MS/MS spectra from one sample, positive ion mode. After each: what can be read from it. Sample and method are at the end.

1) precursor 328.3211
strong (>30%): 311.294 [C20H39O2+] 328.322 [precursor]
medium (5-30%): 81.070 [C6H9+] 83.086 [C6H11+] 85.101 [C6H13+] 95.086 [C7H11+] 97.101 [C7H13+] 109.101 [C8H13+] 296.166 310.311 [C20H40NO+]
weak (<5%): 82.959
Identity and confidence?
[M+H]+ of C20H41NO2; probably NAE 18:0, CCCCCCCCCCCCCCCCCC(=O)NCCO or a near isomer. (p = 0.82). Eluted at 687 s.
Chance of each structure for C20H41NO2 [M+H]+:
0.82 NAE 18:0, CCCCCCCCCCCCCCCCCC(=O)NCCO
0.18 none of these

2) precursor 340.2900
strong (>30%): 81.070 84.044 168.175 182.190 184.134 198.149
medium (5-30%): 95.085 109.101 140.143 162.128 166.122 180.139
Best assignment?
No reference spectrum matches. Formula: undetermined. Low-mass fragments fit 140.143 C9H18N+, 109.101 C8H13+, 95.085 C7H11+, 84.044 C4H6NO+, 81.070 C6H9+. Eluted at 688 s.

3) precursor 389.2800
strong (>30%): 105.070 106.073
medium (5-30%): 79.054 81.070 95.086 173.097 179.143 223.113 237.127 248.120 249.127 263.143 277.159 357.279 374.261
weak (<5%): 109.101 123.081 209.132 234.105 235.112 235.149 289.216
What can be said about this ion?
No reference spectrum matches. Ranked ion formulas (unconfirmed): C23H37N2O3+ (score 0.19, explains 55%). Low-mass fragments fit 105.070 C8H9+, 95.086 C7H11+, 81.070 C6H9+, 79.054 C6H7+. Eluted at 712 s.

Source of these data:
Source given for the study: environmental samples
Mass spectrometer: Q Exactive
Setting: coral reef, Moorea
Material: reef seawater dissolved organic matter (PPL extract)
Extract: solid-phase extraction (PPL)
Title: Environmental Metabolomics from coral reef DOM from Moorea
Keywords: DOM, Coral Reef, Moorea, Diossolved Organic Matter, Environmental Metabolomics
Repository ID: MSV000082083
